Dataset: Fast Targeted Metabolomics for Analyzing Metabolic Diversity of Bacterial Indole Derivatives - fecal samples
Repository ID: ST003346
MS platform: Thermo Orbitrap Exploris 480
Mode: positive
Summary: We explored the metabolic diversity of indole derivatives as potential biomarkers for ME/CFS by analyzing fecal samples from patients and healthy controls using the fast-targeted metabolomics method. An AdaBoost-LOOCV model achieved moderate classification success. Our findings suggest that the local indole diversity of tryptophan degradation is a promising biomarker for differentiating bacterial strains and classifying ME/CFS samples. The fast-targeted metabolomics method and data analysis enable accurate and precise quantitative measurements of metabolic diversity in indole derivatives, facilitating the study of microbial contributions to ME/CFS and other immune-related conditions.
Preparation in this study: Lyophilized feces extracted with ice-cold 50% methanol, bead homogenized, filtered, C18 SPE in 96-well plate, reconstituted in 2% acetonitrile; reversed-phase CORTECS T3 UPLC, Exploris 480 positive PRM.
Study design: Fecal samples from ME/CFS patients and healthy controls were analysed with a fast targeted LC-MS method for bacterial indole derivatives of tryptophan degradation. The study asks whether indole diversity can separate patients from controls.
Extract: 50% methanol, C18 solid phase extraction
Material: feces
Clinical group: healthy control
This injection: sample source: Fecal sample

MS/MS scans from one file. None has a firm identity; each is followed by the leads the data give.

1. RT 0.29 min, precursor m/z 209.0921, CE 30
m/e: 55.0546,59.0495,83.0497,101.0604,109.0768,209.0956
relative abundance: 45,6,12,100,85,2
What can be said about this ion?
Ion C10H13N2O3+, likely [M+H]+ of C10H12N2O3; structure open.
Peak assignments: 209.0956: C10H13N2O3+ (precursor); 109.0768: C6H9N2+; 101.0604: C5H9O2+; 83.0497: C5H7O+; 59.0495: C3H7O+; 55.0546: C4H7+

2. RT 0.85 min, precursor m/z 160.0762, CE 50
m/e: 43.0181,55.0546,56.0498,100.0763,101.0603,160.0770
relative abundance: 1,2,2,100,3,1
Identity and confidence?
Ion formula C10H10NO+; adduct and structure open.

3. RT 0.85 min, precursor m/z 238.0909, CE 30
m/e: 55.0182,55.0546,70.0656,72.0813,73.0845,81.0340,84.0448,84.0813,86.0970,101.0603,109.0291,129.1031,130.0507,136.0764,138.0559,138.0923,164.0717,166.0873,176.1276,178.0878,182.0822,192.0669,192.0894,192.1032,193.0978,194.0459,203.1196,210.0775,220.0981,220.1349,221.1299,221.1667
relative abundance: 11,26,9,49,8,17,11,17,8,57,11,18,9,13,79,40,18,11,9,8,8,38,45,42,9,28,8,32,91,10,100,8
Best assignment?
Tentative composition C11H13N2O4+. The selected precursor is its M+1 isotope peak.
